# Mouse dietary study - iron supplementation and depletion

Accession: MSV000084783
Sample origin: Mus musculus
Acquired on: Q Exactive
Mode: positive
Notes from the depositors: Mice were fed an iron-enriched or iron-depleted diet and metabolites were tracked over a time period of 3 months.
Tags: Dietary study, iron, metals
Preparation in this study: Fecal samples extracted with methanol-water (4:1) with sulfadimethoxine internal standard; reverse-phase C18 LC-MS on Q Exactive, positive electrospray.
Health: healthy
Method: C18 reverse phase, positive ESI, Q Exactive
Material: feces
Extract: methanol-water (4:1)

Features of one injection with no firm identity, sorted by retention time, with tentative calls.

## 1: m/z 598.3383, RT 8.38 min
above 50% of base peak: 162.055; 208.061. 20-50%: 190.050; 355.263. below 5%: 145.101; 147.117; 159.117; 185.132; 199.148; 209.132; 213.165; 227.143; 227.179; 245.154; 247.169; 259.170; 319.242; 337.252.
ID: Formula candidates: C34H48NO8+, score 0.78. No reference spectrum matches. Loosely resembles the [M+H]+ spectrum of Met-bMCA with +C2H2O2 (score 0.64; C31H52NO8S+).

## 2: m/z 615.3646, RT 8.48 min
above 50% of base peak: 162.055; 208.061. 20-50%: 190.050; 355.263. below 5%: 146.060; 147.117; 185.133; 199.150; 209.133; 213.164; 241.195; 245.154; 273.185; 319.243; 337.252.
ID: Tentative composition C34H51N2O8+.

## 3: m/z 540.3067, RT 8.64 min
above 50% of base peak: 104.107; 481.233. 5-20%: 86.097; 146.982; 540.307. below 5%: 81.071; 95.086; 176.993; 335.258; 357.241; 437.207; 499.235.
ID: Losses from the precursor: C3H9N to 481.233. Ion C26H48NNaO7P+, likely [M+Na]+ of C26H48NO7P; structure open.

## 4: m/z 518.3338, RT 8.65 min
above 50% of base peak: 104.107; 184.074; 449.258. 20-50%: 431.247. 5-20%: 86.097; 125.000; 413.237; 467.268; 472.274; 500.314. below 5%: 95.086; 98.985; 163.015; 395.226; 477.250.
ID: Small ions: 104.107 C5H14NO+, 86.097 C5H12N+. Possible markers: 104.107 (choline). No confident formula. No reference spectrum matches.

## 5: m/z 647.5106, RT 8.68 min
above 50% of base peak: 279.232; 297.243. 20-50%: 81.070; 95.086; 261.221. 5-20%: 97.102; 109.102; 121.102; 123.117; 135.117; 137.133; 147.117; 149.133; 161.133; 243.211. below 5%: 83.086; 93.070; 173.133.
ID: Small ions: 109.102 C8H13+, 95.086 C7H11+, 81.070 C6H9+. Formula candidates: C36H71O9+, score 0.58. If right, neutral C36H70O9, [M+H]+. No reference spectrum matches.

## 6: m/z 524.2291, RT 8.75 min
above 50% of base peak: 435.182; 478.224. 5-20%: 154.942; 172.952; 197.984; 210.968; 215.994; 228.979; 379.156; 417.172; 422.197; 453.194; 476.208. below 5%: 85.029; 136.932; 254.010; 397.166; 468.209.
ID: Losses from the precursor: CH2O2 to 478.224. Formula candidates: C24H39NNaO8S+, score 0.31. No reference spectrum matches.

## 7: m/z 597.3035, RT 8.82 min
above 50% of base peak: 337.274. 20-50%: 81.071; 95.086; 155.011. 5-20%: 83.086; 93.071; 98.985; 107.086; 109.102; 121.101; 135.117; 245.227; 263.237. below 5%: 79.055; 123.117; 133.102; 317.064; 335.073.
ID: A weak lead: LPI 18:2, C27H49O12P, [M+H]+.

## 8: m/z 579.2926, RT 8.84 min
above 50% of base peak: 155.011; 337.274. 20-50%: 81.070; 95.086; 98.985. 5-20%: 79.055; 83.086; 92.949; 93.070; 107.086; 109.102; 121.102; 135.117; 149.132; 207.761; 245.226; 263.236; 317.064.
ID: Tentative composition C27H48O11P+.

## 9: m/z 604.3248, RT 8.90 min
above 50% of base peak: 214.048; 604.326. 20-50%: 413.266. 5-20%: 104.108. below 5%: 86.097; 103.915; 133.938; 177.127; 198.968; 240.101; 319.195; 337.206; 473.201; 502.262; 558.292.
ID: Ion C34H47NNaO7+, likely [M+Na]+ of C34H47NO7; structure open.
Candidates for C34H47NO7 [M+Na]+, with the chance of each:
  CC(CCC(=O)O)C1CCC2C3C(O)CC4CC(OC(=O)CC5C(=O)Nc6ccccc65)CCC4(C)C3CC(O)C12C (in silico) 0.17
  something else 0.83

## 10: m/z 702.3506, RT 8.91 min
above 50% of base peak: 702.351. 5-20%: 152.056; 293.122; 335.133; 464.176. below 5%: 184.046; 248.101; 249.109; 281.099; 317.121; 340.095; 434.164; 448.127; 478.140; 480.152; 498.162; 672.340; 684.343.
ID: Losses from the precursor: H2O to 684.343. Ion C33H53N5NaO8S+, likely [M+Na]+ of C33H53N5O8S; structure open.

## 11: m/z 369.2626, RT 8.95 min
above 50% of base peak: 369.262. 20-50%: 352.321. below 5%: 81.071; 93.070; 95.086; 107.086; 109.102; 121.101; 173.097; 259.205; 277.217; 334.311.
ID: Small ions: 121.101 C9H13+, 95.086 C7H11+, 81.071 C6H9+. No confident formula. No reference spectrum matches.

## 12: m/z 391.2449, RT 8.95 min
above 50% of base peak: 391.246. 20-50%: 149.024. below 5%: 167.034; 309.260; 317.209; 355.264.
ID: Tentative composition C21H36NaO5+.
Candidates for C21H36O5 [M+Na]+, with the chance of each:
  CCCCCCCc1ccc(OCCOCCOCCOCCO)cc1 (in silico) 0.13
  something else 0.87

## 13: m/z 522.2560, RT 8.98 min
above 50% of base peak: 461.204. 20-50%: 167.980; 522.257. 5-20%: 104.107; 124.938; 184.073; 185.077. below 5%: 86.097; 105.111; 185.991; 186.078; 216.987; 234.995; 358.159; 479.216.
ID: Tentative composition C23H40NO12+. The call may need more than this one scan.

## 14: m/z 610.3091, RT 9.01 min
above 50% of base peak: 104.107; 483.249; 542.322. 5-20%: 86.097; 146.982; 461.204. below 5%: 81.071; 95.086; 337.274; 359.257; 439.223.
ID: Small ions: 104.107 C5H14NO+, 86.097 C5H12N+. Possible markers: 104.107 (choline). No confident formula. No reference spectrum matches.

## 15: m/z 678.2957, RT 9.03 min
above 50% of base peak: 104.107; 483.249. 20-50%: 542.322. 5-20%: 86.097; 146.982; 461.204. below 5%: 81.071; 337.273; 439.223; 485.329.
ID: Small ions: 104.107 C5H14NO+, 86.097 C5H12N+. Possible markers: 104.107 (choline). No confident formula. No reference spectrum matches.

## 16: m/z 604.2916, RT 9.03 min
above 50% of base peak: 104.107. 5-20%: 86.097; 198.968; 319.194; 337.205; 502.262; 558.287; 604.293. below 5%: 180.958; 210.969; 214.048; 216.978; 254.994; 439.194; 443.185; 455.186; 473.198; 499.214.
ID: Losses from the precursor: CH2O2 to 558.287. Small ions: 104.107 C5H14NO+, 86.097 C5H12N+. Possible markers: 104.107 (choline). No confident formula. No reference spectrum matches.

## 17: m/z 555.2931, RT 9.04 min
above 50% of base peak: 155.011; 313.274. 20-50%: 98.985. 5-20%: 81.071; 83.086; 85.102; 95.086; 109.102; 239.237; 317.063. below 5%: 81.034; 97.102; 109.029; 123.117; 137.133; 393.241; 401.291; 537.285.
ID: Probably LPI 16:0, C25H49O12P, as [M+H-H2O]+.

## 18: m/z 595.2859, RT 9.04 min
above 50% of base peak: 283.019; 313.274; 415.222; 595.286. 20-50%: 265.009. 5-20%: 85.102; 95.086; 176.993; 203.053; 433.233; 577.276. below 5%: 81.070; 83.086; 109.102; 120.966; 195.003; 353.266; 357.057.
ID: Losses from the precursor: H2O to 577.276, C6H10O5 to 433.233, C6H12O6 to 415.222. Probably LPI 16:0, C25H49O12P, as [M+Na]+.

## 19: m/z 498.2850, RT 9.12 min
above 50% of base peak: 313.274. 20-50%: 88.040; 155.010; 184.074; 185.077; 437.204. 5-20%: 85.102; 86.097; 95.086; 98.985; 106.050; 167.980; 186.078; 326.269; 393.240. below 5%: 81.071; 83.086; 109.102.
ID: A weak lead: LPS 16:0, C22H44NO9P, [M+H]+.

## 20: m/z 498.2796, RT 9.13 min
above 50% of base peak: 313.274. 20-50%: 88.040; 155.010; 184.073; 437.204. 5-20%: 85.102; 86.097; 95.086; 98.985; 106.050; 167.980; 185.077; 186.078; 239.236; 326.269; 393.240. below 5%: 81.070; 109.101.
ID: Small ions: 106.050 C3H8NO3+, 95.086 C7H11+, 88.040 C3H6NO2+. No confident formula. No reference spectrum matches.

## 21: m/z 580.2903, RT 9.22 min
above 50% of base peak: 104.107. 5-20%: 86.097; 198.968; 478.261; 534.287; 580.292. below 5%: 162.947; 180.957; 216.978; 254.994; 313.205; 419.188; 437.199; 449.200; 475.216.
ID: Small ions: 104.107 C5H14NO+, 86.097 C5H12N+. Possible markers: 104.107 (choline). Formula candidates: C28H47NNaO8S+, score 0.28. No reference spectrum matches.

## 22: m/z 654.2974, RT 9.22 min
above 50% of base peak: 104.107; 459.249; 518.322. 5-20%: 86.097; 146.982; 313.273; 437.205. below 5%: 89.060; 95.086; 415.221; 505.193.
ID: Small ions: 104.107 C5H14NO+, 86.097 C5H12N+. Possible markers: 104.107 (choline). No confident formula. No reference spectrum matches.

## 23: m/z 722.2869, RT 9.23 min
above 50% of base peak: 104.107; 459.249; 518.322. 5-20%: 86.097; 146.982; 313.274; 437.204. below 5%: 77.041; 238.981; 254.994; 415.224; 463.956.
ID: Small ions: 104.107 C5H14NO+, 86.097 C5H12N+. Possible markers: 104.107 (choline). No confident formula. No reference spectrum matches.

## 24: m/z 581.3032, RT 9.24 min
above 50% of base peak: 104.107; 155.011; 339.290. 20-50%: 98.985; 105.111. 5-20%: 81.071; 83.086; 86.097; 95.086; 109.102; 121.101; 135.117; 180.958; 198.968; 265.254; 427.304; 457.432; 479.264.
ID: Small ions: 104.107 C5H14NO+, 95.086 C7H11+, 86.097 C5H12N+. Possible markers: 104.107 (choline). No confident formula. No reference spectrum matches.

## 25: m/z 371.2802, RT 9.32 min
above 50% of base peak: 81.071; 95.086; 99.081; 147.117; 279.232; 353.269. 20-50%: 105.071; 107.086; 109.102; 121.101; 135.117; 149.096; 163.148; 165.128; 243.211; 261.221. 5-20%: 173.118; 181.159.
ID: Losses from the precursor: H2O to 353.269. Probably MG 18:2;O, C21H38O5, as [M+H]+.
